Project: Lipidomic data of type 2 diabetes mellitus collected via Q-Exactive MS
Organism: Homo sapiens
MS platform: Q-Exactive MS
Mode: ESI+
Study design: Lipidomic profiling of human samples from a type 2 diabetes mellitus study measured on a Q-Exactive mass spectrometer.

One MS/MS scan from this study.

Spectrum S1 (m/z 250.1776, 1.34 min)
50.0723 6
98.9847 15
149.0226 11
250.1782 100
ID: Best ion formula, uncertain: C13H25NNaO2+.
